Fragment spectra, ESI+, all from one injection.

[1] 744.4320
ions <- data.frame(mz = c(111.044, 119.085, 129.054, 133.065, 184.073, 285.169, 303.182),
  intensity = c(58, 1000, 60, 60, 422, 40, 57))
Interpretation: Tentative formulas, best first: C41H62NO11+ (score 0.71, explains 81%). Assuming C41H62NO11+: main product ions: 285.169 C15H25O5+, 133.065 C9H9O+, 129.054 C6H9O3+, 119.085 C9H11+, 111.044 C6H7O2+. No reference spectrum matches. RT = 5.1 min CE 30.

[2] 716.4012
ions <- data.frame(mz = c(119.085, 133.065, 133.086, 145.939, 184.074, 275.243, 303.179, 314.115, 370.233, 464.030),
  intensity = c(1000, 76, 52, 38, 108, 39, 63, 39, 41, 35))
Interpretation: Low-mass fragments fit 133.086 C6H13O3+, 119.085 C9H11+. No confident formula. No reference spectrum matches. RT = 5.1 min CE 30.

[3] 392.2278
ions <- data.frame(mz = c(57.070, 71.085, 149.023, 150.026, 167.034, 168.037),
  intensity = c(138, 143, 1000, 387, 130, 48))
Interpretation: Tentative composition C18H34NO8+. Another ion of the same compound would help confirm this. Estimated probability 0.66. The spectrum may be mixed. RT = 5.1 min CE 30.
Annotated peaks: 57.070 C4H9+ | 71.085 C5H11+ | 149.023 C8H5O3+ | 167.034 C8H7O4+

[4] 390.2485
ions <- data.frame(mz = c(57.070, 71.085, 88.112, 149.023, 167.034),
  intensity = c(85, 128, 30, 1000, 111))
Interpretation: Low-mass fragments fit 71.085 C5H11+, 57.070 C4H9+. No confident formula. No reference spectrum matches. RT = 5.1 min CE 30.

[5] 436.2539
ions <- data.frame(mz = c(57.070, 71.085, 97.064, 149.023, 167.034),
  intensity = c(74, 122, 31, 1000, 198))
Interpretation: Low-mass fragments fit 71.085 C5H11+, 57.070 C4H9+. No confident formula. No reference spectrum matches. The spectrum may be mixed. RT = 5.1 min CE 30.

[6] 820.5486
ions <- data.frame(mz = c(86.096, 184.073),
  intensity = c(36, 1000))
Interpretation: Likely the lipid PC 38:7;O (C46H78NO9P, [M+H]+). Estimated probability 0.89. RT = 5.1 min CE 30.
Annotated peaks: 184.073 C5H15NO4P+

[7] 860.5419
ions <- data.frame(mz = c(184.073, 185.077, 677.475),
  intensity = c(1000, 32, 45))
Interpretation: Tentative composition C46H80NNaO10P+. Another ion of the same compound would help confirm this. Estimated probability 0.88. RT = 5.1 min CE 30.

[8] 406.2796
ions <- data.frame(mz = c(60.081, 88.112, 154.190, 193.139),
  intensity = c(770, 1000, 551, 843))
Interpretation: Tentative composition C20H40NO7+. This scan alone may not settle the call. Estimated probability 0.83. The spectrum may be mixed. RT = 5.1 min CE 30.
Annotated peaks: 60.081 C3H10N+ | 88.112 C5H14N+

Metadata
Organism: Caenorhabditis elegans
Mass spectrometer: Thermo Orbitrap ID-X Tribrid
Run details: time: day 1 adult; genotype: wild type; method: positive mode lipidomics, C18; material: whole worms (day 1 adults); medium: NGM plates with OP50, 51 mM NaCl; sample source: C.Elegans tissue
Study: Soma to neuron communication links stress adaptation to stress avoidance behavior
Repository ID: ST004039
